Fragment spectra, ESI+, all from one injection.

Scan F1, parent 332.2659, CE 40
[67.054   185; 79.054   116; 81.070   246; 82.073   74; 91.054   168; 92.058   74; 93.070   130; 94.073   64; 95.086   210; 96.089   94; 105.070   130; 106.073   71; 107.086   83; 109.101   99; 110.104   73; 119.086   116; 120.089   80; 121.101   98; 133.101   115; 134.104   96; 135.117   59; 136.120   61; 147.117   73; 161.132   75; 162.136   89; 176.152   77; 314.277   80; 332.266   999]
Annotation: A weak lead: FA 22:5, C22H34O2, [M+H]+. What was isolated is the M+1 isotope of that ion. Confidence 0.58. The spectrum may be mixed. Retention time: 9.9 min.

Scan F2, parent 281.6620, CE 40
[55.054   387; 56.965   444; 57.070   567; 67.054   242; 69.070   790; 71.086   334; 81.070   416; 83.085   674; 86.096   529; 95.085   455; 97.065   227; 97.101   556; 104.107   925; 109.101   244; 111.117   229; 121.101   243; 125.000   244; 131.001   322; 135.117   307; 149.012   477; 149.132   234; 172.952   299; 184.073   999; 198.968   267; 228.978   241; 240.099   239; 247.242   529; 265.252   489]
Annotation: By mass alone: 81.070 C6H9+, 71.086 C5H11+, 69.070 C5H9+, 67.054 C5H7+, 57.070 C4H9+, 55.054 C4H7+. Formula: undetermined. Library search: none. The spectrum may be mixed. Retention time: 9.9 min.

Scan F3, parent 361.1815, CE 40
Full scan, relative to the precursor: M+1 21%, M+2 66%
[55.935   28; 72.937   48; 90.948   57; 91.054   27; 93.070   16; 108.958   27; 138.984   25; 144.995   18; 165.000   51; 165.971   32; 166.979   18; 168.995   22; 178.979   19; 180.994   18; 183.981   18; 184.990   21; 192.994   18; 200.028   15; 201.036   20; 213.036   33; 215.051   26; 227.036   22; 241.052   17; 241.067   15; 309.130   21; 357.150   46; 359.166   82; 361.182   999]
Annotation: By mass alone: 93.070 C7H9+, 91.054 C7H7+. Commonly read as 91.054 (benzyl or tropylium), though other structures fit. Formula: undetermined. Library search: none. Retention time: 9.9 min.

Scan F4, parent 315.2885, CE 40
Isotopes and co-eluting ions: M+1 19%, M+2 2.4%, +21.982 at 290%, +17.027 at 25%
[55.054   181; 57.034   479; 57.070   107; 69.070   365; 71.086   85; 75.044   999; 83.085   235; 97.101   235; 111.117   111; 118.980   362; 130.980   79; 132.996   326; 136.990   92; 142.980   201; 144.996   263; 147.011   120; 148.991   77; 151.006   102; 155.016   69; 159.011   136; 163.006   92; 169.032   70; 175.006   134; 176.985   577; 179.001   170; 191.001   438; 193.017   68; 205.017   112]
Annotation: Tentative composition C19H39O3+. Some main peaks are unassigned, so the spectrum may be mixed. Retention time: 10.0 min.

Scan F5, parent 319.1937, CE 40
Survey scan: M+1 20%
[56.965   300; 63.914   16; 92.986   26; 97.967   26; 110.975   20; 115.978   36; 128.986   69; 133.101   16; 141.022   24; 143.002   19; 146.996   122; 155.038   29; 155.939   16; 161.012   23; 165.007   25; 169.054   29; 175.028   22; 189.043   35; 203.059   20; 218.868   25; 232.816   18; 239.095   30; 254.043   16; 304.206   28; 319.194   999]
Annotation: Likely calcium adduct ion: CaC18H31O2+. Confidence 0.88. Retention time: 9.9 min.

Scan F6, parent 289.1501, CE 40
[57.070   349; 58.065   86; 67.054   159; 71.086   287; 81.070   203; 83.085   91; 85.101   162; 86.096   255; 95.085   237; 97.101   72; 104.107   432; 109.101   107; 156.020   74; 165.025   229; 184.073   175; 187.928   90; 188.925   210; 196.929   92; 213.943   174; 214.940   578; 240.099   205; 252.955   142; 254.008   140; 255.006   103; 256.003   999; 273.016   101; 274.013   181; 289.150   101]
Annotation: By mass alone: 104.107 C5H14NO+, 86.096 C5H12N+, 85.101 C6H13+, 83.085 C6H11+, 81.070 C6H9+, 71.086 C5H11+, 67.054 C5H7+, 58.065 C3H8N+, 57.070 C4H9+. Commonly read as 104.107 (choline), though other structures fit. Formula: undetermined. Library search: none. The spectrum may be mixed. Retention time: 9.9 min.

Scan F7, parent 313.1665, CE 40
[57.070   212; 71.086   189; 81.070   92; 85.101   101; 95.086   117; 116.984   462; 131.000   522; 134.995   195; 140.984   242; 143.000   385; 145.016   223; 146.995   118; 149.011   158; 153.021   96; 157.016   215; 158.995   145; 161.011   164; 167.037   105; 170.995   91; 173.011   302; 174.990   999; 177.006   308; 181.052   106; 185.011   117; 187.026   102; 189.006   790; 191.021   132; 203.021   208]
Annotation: By mass alone: 95.086 C7H11+, 85.101 C6H13+, 81.070 C6H9+, 71.086 C5H11+, 57.070 C4H9+. Formula: undetermined. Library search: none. The spectrum may be mixed. Retention time: 10.0 min.

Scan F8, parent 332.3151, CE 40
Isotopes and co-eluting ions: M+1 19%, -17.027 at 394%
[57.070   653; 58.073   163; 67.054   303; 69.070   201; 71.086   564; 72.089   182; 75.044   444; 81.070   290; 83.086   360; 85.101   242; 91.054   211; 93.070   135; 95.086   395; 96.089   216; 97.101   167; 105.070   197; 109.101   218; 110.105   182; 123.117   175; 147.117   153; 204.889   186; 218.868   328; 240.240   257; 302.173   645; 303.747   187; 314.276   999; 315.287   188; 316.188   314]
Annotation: Tentative composition C19H42NO3+. The call may need more than this one scan. Retention time: 10.0 min.

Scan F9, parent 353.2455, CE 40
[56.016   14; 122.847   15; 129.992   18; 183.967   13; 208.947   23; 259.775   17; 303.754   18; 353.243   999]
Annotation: Tentative composition C22H34NaO2+. This ion alone may not settle the call. The spectrum may be mixed. Retention time: 9.9 min.

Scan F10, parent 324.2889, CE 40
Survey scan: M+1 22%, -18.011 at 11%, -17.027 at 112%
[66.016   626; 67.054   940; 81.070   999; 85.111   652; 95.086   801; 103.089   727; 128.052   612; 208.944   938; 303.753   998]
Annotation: Composition C20H38NO2+; not identified further. Some main peaks are unassigned, so the spectrum may be mixed. Retention time: 9.9 min.

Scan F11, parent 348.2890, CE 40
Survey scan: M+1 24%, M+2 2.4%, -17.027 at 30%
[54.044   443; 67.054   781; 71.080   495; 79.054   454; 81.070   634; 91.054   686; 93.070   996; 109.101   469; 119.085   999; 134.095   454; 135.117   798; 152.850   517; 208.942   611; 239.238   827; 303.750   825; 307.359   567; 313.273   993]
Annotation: Tentative composition C22H38NO2+. Confidence 0.89. Retention time: 9.9 min.
Peak assignments: 67.054 = C5H7+ | 79.054 = C6H7+ | 81.070 = C6H9+ | 91.054 = C7H7+ | 93.070 = C7H9+ | 109.101 = C8H13+ | 119.085 = C9H11+ | 135.117 = C10H15+ | 239.238 = C16H31O+
Candidates for C22H37NO2 [M+H]+, with the chance of each: CCCCCC=CCC=CCC=CCC=CCCCCNCC(=O)O, p=0.08 | something else, p=0.92

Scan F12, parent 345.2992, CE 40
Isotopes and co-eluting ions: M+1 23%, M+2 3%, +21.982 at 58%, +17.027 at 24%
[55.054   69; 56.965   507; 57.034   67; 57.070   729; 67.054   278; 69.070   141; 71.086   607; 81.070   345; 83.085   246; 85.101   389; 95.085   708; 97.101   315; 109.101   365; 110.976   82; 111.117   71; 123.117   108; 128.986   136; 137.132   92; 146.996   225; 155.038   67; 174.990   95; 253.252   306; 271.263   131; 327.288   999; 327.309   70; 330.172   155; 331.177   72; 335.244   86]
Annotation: Likely the lipid MG 17:0 (C20H40O4, [M+H]+). Confidence 0.75. Retention time: 10.0 min.
Peak assignments: 55.054 = C4H7+ | 57.034 = C3H5O+ | 57.070 = C4H9+ | 67.054 = C5H7+ | 69.070 = C5H9+ | 71.086 = C5H11+ | 81.070 = C6H9+ | 83.085 = C6H11+ | 85.101 = C6H13+ | 95.085 = C7H11+ | 97.101 = C7H13+ | 109.101 = C8H13+ | 111.117 = C8H15+ | 123.117 = C9H15+ | 137.132 = C10H17+ | 253.252 = C17H33O+ | 271.263 = C17H35O2+ | 327.288 = C20H39O3+

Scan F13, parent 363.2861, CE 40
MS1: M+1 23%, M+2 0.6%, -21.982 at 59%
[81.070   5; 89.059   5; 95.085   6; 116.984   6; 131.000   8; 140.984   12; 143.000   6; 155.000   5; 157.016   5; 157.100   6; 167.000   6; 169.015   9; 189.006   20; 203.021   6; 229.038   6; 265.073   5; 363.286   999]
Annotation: Composition C21H40NaO3+; not identified further. This ion alone may not settle the call. Retention time: 10.0 min.

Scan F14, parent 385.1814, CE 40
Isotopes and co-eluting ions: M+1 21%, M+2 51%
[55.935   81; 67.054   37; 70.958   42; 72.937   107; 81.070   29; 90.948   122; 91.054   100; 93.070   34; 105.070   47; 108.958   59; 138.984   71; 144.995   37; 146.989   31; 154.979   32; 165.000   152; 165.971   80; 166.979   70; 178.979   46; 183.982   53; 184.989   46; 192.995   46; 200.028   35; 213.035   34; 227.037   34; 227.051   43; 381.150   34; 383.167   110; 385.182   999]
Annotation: By mass alone: 105.070 C8H9+, 93.070 C7H9+, 91.054 C7H7+, 81.070 C6H9+, 67.054 C5H7+. Commonly read as 91.054 (benzyl or tropylium), though other structures fit. Formula: undetermined. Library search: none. Retention time: 9.9 min.

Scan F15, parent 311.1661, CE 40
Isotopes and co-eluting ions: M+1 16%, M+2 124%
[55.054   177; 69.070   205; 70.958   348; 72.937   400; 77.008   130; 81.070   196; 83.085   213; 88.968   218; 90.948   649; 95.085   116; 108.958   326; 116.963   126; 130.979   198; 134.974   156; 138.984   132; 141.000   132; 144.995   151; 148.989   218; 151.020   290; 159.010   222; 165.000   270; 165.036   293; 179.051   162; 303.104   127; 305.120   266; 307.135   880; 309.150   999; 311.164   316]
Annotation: By mass alone: 95.085 C7H11+, 83.085 C6H11+, 81.070 C6H9+, 69.070 C5H9+, 55.054 C4H7+. Formula: undetermined. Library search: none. Retention time: 10.0 min.

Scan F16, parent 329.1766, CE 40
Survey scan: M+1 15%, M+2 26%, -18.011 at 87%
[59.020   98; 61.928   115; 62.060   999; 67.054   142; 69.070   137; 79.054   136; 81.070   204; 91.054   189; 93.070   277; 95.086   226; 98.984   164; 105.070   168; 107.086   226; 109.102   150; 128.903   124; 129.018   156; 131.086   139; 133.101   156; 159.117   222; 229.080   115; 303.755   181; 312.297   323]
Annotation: By mass alone: 159.117 C12H15+, 133.101 C10H13+, 131.086 C10H11+, 109.102 C8H13+, 107.086 C8H11+, 105.070 C8H9+, 95.086 C7H11+, 93.070 C7H9+, 91.054 C7H7+, 81.070 C6H9+, 79.054 C6H7+, 69.070 C5H9+, 67.054 C5H7+, 62.060 C2H8NO+. Commonly read as 91.054 (benzyl or tropylium), though other structures fit. Formula: undetermined. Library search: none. Retention time: 10.0 min.

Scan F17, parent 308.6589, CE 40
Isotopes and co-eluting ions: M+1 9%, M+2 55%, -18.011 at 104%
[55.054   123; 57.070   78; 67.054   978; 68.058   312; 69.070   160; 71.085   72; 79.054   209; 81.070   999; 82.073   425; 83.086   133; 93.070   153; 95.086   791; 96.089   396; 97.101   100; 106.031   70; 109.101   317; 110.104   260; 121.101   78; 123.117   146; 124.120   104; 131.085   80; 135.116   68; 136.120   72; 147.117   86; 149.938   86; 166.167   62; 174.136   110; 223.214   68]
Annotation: By mass alone: 97.101 C7H13+, 95.086 C7H11+, 93.070 C7H9+, 83.086 C6H11+, 81.070 C6H9+, 79.054 C6H7+, 71.085 C5H11+, 69.070 C5H9+, 67.054 C5H7+, 57.070 C4H9+, 55.054 C4H7+. Formula: undetermined. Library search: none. Retention time: 9.9 min.

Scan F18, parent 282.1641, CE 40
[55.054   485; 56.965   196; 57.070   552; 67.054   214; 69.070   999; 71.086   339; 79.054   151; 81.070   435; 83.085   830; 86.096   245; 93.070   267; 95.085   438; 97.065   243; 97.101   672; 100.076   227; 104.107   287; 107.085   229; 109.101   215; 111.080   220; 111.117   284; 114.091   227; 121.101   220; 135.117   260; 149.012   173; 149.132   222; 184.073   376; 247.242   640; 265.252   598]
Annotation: By mass alone: 149.132 C11H17+, 135.117 C10H15+, 121.101 C9H13+, 114.091 C6H12NO+, 111.117 C8H15+, 109.101 C8H13+, 107.085 C8H11+, 104.107 C5H14NO+, 97.101 C7H13+, 97.065 C6H9O+, 95.085 C7H11+, 93.070 C7H9+, 86.096 C5H12N+, 83.085 C6H11+, 81.070 C6H9+, 79.054 C6H7+, 71.086 C5H11+, 69.070 C5H9+, 67.054 C5H7+, 57.070 C4H9+, 55.054 C4H7+. Commonly read as 104.107 (choline), though other structures fit. Formula: undetermined. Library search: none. The spectrum may be mixed. Retention time: 9.9 min.

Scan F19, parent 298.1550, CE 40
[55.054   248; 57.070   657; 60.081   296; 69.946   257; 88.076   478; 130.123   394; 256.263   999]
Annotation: By mass alone: 130.123 C7H16NO+, 88.076 C4H10NO+, 60.081 C3H10N+, 57.070 C4H9+, 55.054 C4H7+. Formula: undetermined. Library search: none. The spectrum may be mixed. Retention time: 9.9 min.

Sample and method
Organism or sample type: Homo sapiens
Instrument: Thermo Q Exactive HF-X Orbitrap
Treatment: beta-glucan
Method: reversed phase C18, positive mode
Material: monocytes (cultured cells)
Run details: sample source: Cultured cells; chromatography: Reversed phase; ACQUITY UPLC BEH C18 (100 x 2.1mm,1.7um)
Data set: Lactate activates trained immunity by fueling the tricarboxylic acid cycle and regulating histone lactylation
